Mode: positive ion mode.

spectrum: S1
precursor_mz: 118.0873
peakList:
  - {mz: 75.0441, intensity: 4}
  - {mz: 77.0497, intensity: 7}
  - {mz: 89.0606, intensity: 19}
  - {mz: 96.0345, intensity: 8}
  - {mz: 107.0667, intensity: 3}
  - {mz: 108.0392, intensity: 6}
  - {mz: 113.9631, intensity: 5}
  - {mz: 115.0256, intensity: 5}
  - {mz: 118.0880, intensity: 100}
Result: Small ions: 89.0606 C4H9O2+, 75.0441 C3H7O2+. Commonly read as 89.0606 (polyethylene glycol unit), though other structures fit. Formula: undetermined. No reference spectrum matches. RT 3.3 min.

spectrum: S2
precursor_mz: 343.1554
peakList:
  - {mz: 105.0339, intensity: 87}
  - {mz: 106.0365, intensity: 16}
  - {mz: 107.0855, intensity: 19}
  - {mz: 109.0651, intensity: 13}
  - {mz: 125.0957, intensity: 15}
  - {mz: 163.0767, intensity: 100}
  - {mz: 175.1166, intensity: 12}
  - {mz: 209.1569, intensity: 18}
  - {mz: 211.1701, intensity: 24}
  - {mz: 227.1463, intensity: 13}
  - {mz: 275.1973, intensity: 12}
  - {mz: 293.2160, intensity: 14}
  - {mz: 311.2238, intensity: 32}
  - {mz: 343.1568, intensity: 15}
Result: Tentatively Di(propylene glycol) dibenzoate, CC(COCC(C)OC(=O)c1ccccc1)OC(=O)c1ccccc1 (C20H22O5, [M+H]+). Likely class: Benzene and substituted derivatives. Estimated probability 0.52. RT 3.3 min.
Ranked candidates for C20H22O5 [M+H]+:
  Di(propylene glycol) dibenzoate, CC(COCC(C)OC(=O)c1ccccc1)OC(=O)c1ccccc1 (52%)
  3-(3-benzoyloxypropoxy)propyl benzoate, O=C(OCCCOCCCOC(=O)c1ccccc1)c1ccccc1 (9%)
  2-(2-benzoyloxypropoxy)propyl benzoate, CC(COC(=O)c1ccccc1)OCC(C)OC(=O)c1ccccc1 (4%)
  none of these (35%)
Annotated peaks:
  105.0339 C7H5O+
  107.0855 C8H11+
  109.0651 C7H9O+
  125.0957 C8H13O+
  163.0767 C10H11O2+ loss of C10H12O3
  343.1568 precursor

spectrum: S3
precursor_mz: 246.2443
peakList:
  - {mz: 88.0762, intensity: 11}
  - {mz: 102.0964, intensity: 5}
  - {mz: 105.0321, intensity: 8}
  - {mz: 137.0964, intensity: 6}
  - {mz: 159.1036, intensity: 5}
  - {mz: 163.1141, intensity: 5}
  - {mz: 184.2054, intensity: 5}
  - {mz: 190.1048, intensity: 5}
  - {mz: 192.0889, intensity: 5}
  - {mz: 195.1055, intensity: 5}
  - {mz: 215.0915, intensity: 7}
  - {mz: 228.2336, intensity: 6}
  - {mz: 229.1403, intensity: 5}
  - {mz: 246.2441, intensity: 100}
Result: Tentative composition C14H32NO2+. RT 3.4 min.

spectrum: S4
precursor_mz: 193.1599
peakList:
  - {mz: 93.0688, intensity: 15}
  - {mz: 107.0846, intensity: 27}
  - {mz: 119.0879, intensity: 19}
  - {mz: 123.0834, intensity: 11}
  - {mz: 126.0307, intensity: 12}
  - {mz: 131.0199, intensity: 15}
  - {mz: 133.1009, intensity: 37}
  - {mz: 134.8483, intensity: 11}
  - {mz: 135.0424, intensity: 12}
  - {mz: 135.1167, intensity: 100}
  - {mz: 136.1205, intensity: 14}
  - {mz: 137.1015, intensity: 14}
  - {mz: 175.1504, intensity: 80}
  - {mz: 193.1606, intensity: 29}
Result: C13H21O+; most likely C13H20O as [M+H]+. No structure assigned. RT 3.4 min.

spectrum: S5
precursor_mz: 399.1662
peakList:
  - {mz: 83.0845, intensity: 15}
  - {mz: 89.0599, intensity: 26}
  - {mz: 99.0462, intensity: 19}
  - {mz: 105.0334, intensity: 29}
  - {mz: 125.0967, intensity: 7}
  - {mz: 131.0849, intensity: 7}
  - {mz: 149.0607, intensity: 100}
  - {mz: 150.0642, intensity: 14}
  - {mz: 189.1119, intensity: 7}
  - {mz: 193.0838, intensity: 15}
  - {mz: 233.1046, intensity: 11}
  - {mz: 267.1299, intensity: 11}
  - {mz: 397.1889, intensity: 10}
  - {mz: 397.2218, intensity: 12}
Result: Small ions: 89.0599 C4H9O2+, 83.0845 C6H11+. Commonly read as 89.0599 (polyethylene glycol unit), though other structures fit. Formula: undetermined. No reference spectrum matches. RT 3.4 min.

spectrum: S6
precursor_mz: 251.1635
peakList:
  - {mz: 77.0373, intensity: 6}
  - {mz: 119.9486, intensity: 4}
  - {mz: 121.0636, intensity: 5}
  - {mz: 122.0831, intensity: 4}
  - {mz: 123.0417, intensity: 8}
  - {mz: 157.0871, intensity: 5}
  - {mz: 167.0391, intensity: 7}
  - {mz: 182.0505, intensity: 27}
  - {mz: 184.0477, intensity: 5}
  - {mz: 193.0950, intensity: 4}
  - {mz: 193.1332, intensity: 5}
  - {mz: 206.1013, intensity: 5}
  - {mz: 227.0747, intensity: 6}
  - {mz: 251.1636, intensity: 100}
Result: Tentative composition C15H23O3+. The call may need more than this one scan. RT 3.4 min.

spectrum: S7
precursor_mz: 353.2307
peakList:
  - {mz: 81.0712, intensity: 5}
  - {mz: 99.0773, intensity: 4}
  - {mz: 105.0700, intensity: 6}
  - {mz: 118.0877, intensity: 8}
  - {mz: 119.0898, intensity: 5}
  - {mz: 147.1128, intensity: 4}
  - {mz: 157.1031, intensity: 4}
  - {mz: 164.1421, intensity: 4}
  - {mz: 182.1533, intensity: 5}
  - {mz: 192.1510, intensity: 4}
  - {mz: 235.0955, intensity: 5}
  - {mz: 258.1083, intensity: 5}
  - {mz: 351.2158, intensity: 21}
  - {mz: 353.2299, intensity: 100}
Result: Small ions: 118.0877 C5H12NO2+, 105.0700 C8H9+, 81.0712 C6H9+. Formula: undetermined. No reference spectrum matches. RT 3.5 min.

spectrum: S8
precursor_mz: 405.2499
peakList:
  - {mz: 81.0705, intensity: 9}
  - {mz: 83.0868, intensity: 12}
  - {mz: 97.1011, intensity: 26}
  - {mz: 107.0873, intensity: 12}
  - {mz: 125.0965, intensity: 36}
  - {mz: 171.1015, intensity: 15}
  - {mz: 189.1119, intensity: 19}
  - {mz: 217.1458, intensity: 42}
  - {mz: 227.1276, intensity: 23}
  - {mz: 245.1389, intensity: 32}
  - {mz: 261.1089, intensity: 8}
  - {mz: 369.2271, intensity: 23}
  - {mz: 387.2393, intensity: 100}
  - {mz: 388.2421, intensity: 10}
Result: Tentative composition C20H37O8+. RT 3.5 min.
Annotated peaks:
  81.0705 C6H9+
  83.0868 C6H11+
  97.1011 C7H13+
  125.0965 C8H13O+
  171.1015 C9H15O3+
  189.1119 C9H17O4+
  227.1276 C12H19O4+ loss of C8H18O4
  245.1389 C12H21O5+ loss of C8H16O3
  369.2271 C20H33O6+ loss of 2 H2O
  387.2393 C20H35O7+ loss of H2O

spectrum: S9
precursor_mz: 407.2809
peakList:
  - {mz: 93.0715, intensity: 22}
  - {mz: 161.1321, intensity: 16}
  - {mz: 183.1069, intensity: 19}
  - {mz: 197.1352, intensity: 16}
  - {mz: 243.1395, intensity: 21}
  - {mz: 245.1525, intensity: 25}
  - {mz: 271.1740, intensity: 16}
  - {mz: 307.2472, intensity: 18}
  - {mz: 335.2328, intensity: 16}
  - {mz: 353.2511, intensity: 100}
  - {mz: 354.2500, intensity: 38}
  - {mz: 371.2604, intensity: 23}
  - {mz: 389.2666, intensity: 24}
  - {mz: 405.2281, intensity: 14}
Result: Ion formula C24H39O5+; adduct and structure open. RT 3.7 min.

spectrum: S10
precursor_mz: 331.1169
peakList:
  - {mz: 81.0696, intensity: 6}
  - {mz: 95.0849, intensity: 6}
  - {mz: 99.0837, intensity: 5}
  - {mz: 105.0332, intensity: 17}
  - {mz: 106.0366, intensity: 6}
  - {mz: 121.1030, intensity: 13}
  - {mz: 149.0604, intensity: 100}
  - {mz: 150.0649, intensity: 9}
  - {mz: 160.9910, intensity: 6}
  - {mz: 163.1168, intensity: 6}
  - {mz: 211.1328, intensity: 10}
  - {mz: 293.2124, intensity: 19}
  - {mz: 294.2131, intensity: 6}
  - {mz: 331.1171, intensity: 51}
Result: Tentative composition C18H19O6+. Estimated probability 0.54. RT 3.7 min.
Annotated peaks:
  81.0696 C6H9+
  95.0849 C7H11+
  105.0332 C7H5O+
  149.0604 C9H9O2+ loss of C9H10O4
  331.1171 precursor

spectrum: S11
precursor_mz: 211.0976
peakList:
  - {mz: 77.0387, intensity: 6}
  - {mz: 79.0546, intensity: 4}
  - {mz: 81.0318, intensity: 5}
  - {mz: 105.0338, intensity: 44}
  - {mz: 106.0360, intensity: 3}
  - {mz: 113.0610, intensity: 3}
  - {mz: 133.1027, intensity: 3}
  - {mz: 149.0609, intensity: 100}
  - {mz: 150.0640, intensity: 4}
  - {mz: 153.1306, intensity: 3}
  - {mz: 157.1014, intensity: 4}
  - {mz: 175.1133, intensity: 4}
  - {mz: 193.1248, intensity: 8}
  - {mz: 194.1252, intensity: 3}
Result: Likely 2-(2-Hydroxyethoxy)ethyl benzoate, O=C(OCCOCCO)c1ccccc1 (C11H14O4, [M+H]+). Likely class: Benzene and substituted derivatives. Estimated probability 0.72. RT 3.7 min.
Ranked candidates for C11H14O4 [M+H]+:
  2-(2-Hydroxyethoxy)ethyl benzoate, O=C(OCCOCCO)c1ccccc1 (72%)
  none of these (28%)
Annotated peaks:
  77.0387 C6H5+ phenyl
  79.0546 C6H7+ (piece *c1ccccc1)
  105.0338 C7H5O+ benzoyl
  149.0609 C9H9O2+ (piece *CCOC(=O)c1ccccc1)

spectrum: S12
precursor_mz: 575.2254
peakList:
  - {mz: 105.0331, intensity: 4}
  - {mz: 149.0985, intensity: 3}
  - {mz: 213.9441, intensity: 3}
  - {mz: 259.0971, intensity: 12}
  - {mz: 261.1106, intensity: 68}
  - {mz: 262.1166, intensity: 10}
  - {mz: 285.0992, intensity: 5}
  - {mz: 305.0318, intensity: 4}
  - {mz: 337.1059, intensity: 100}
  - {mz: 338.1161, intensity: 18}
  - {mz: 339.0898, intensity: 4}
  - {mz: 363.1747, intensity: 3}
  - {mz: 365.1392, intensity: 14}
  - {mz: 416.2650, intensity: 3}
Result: Tentative composition C31H36NaO9+. Estimated probability 0.60. RT 3.7 min.
Annotated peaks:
  259.0971 C15H15O4+
  285.0992 C13H17O7+
  338.1161 C20H18O5+•

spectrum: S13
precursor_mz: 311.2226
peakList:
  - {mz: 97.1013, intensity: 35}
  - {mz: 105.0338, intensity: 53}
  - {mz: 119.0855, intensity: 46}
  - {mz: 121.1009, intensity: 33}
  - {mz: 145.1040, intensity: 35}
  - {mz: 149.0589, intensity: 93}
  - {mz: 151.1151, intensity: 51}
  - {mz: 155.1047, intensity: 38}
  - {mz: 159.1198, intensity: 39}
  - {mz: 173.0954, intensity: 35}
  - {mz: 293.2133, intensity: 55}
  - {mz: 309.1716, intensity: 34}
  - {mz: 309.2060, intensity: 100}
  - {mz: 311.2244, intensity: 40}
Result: Ion formula C18H31O4+; adduct and structure open. RT 3.7 min.

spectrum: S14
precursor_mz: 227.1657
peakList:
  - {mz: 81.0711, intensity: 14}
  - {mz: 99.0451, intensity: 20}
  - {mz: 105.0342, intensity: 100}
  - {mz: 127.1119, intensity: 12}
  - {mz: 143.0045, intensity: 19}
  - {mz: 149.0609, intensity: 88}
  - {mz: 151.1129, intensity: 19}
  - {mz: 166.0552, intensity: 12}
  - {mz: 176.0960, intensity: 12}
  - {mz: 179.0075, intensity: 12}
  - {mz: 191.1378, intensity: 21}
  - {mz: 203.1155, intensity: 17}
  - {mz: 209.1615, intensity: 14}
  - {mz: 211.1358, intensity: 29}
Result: Tentative composition C13H23O3+. Much of the strong signal is not assigned to this ion. RT 3.7 min.

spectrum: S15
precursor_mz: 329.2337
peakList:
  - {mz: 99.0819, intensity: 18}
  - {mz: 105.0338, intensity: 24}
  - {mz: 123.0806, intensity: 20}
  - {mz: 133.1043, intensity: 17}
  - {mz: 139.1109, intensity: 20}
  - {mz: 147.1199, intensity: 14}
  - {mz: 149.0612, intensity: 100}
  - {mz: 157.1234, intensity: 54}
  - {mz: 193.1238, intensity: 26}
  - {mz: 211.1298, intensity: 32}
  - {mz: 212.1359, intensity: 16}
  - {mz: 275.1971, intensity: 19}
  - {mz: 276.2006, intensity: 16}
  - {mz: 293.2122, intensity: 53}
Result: Tentative composition C18H33O5+. Much of the strong signal is not assigned to this ion. RT 3.7 min.

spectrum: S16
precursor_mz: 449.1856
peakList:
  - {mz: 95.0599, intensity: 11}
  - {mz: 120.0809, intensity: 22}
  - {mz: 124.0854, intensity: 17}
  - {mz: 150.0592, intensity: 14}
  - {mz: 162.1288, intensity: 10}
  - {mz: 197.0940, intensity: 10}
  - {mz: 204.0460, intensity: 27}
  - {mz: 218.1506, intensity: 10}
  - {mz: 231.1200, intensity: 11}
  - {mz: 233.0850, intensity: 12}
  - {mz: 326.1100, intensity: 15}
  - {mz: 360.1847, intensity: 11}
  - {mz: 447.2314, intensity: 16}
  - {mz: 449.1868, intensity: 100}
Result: C21H29N4O5S+; most likely C21H28N4O5S as [M+H]+. No structure assigned. A better scan would help confirm this. Estimated probability 0.73. RT 3.7 min.
Annotated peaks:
  95.0599 C5H7N2+
  120.0809 C8H10N+
  150.0592 C5H12NO2S+
  162.1288 C11H16N+
  197.0940 C12H11N3+•
  218.1506 C9H20N3O3+
  231.1200 C15H19S+
  326.1100 C18H18N2O2S+•
  449.1868 precursor

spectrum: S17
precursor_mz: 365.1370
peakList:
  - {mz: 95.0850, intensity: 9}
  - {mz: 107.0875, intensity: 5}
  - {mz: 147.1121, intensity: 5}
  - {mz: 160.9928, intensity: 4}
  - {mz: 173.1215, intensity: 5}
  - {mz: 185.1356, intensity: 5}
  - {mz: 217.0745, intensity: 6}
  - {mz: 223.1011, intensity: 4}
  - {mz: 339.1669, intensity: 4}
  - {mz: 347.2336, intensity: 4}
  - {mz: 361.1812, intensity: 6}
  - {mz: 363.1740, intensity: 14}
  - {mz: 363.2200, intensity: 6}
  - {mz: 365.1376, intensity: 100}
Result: Small ions: 147.1121 C6H15N2O2+. Formula: undetermined. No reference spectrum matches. RT 3.8 min.

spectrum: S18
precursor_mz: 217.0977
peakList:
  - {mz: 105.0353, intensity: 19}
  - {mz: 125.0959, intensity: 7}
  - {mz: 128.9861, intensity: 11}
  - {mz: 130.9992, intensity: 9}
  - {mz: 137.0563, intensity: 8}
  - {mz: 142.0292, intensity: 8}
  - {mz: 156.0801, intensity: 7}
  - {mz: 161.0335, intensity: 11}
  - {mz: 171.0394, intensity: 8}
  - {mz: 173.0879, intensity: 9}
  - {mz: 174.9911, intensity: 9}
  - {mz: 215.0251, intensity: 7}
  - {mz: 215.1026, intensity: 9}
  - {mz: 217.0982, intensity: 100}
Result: C12H13N2O2+; most likely C12H12N2O2 as [M+H]+. No structure assigned. RT 3.8 min.

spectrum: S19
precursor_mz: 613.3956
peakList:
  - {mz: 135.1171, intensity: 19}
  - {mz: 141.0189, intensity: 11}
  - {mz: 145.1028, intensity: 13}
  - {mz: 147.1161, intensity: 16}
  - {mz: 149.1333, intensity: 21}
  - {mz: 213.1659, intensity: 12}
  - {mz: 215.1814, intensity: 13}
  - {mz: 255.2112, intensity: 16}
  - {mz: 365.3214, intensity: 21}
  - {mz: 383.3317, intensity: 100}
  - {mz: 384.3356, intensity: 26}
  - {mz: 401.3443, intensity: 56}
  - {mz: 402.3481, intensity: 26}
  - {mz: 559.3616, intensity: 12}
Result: C33H57O10+; most likely C33H56O10 as [M+H]+. No structure assigned. Likely class: Steroids and steroid derivatives. Estimated probability 0.88. RT 3.9 min.
Annotated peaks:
  135.1171 C10H15+
  141.0189 C6H5O4+
  147.1161 C11H15+
  149.1333 C11H17+
  215.1814 C16H23+
  255.2112 C19H27+
  383.3317 C27H43O+
  401.3443 C27H45O2+
  559.3616 C33H51O7+ loss of 3 H2O

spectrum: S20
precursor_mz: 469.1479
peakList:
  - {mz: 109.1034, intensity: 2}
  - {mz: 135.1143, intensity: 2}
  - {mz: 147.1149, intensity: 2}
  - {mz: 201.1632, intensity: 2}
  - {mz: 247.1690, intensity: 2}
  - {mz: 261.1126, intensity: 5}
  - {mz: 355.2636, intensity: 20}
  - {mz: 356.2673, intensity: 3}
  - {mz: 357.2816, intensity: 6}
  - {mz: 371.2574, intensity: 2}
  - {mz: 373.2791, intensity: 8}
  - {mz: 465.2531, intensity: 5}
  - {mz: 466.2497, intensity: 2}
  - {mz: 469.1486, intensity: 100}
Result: Ion formula C23H26NaO9+; adduct and structure open. Another ion of the same compound would help confirm this. RT 3.9 min.

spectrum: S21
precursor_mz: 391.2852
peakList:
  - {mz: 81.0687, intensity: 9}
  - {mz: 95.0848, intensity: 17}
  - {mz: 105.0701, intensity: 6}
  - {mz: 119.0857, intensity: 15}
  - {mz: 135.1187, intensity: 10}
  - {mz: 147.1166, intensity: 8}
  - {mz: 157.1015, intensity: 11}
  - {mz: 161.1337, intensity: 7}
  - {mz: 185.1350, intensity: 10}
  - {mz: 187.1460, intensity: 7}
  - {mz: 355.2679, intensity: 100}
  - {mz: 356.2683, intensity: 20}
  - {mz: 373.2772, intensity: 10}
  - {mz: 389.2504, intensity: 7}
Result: Ion formula C24H39O4+; adduct and structure open. RT 3.9 min.

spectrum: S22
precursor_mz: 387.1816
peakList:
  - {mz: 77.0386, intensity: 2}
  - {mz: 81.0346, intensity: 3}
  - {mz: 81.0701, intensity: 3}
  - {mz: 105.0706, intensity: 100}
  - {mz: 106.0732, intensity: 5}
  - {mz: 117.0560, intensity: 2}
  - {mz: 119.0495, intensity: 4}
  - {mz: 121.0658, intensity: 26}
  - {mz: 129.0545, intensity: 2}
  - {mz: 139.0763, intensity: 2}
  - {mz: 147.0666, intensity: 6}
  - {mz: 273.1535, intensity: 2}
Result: C22H27O6+; most likely C22H26O6 as [M+H]+. No structure assigned. Estimated probability 0.89. RT 4.0 min.
Ranked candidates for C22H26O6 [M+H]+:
  Cc1ccc(C2OC3COC(c4ccc(C)cc4)OC3C(C(O)CO)O2)cc1 (51%)
  Cc1ccc(C2OCC(C3OC(c4ccc(C)cc4)OC3C(O)CO)O2)cc1 (5%)
  Cc1ccc(C2OCC(C(O)C(O)C3COC(c4ccc(C)cc4)O3)O2)cc1 (4%)
  none of these (40%)
Annotated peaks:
  105.0706 C8H9+
  119.0495 C8H7O+
  121.0658 C8H9O+
  147.0666 C6H11O4+

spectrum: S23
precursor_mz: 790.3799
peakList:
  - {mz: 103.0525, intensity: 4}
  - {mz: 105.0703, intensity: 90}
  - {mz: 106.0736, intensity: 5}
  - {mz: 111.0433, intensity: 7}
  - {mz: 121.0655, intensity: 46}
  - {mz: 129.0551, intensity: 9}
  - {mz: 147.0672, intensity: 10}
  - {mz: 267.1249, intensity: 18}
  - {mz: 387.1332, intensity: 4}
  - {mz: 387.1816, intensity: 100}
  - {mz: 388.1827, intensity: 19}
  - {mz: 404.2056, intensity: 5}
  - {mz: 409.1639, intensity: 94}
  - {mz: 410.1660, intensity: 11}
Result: Tentative composition C44H56NO12+. Another ion of the same compound would help confirm this. Estimated probability 0.57. RT 4.0 min.
Annotated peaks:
  105.0703 C8H9+
  111.0433 C6H7O2+
  121.0655 C8H9O+
  129.0551 C6H9O3+
  147.0672 C9H9NO+•
  267.1249 C14H19O5+
  387.1816 C22H27O6+
  404.2056 C22H30NO6+
  409.1639 C24H25O6+

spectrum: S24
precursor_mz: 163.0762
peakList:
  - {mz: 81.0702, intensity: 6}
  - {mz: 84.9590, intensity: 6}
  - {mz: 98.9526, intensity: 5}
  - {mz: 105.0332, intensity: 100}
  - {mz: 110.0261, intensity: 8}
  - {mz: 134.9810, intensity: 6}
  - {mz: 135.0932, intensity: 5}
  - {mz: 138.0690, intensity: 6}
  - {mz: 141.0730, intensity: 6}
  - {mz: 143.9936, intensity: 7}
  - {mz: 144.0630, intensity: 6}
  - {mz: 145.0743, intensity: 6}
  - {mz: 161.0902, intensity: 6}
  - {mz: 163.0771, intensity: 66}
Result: Candidate ion formulas, none certain: C10H11O2+, score 0.83. Assuming C10H11O2+: main product ions: 105.0332 C7H5O+, 81.0702 C6H9+. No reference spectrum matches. RT 4.0 min.

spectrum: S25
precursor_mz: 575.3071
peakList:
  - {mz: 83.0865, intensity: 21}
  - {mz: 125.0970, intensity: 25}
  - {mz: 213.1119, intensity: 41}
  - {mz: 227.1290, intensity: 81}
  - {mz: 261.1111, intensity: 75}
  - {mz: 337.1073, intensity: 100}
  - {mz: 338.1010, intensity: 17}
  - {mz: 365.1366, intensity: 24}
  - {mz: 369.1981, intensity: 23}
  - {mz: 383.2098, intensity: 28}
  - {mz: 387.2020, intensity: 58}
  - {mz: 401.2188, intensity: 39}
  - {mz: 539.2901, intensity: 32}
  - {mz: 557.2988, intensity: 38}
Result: Tentative composition C28H47O12+. Estimated probability 0.59. RT 4.1 min.
Annotated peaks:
  83.0865 C6H11+
  125.0970 C8H13O+
  213.1119 C11H17O4+
  227.1290 C12H19O4+
  261.1111 C15H17O4+
  383.2098 C20H31O7+ loss of C8H16O5
  387.2020 C19H31O8+ loss of C9H16O4
  401.2188 C20H33O8+ loss of C8H14O4
  539.2901 C28H43O10+ loss of 2 H2O
  557.2988 C28H45O11+ loss of H2O

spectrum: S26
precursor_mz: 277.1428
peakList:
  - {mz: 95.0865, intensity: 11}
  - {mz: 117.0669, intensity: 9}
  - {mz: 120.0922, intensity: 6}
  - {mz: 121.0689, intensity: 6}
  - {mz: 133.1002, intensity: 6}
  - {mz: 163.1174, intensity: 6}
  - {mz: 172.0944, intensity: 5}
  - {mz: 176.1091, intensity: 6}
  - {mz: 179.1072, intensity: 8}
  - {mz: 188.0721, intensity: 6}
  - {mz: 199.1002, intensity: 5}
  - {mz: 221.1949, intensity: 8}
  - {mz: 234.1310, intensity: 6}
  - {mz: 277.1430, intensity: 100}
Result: Tentative composition C14H22NaO4+. A better scan would help confirm this. RT 4.2 min.

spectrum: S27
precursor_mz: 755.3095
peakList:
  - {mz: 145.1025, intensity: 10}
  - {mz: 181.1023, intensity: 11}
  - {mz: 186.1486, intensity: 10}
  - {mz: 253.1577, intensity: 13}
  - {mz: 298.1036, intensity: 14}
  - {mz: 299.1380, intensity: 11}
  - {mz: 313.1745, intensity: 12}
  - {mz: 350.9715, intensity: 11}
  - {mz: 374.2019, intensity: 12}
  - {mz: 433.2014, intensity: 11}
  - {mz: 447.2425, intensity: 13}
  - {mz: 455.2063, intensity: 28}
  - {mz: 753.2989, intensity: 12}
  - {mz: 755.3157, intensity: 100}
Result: Small ions: 145.1025 C11H13+. Formula: undetermined. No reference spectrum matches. RT 4.2 min.

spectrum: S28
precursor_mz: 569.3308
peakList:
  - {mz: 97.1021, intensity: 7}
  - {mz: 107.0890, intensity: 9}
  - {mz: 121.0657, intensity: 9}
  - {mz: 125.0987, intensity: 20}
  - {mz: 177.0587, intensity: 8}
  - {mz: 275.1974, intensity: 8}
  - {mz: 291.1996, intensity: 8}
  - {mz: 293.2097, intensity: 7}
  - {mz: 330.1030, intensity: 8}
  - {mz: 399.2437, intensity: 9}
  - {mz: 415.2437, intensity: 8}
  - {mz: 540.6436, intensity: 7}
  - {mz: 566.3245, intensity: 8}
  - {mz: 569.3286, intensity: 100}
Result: Ion formula C28H50NaO10+; adduct and structure open. Another ion of the same compound would help confirm this. RT 4.3 min.

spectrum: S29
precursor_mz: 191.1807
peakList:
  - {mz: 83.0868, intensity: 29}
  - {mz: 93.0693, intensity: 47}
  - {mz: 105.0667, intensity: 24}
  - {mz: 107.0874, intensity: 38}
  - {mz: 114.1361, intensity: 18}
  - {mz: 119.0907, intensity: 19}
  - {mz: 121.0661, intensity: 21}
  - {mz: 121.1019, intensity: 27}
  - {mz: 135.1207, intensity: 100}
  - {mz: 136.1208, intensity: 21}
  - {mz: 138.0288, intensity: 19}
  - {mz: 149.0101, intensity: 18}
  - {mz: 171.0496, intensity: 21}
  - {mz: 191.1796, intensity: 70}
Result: Tentative composition C14H23+. Much of the strong signal is not assigned to this ion. RT 4.3 min.

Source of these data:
Organism: Homo sapiens
Acquired on: maXis
Preparation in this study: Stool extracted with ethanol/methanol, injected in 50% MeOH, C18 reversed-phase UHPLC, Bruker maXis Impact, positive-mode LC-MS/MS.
Material: stool
Recent antibiotic use: <1 week
Extract: ethanol extraction
Title: CMI - UVA Fecal Metabolomics 10.11.2018
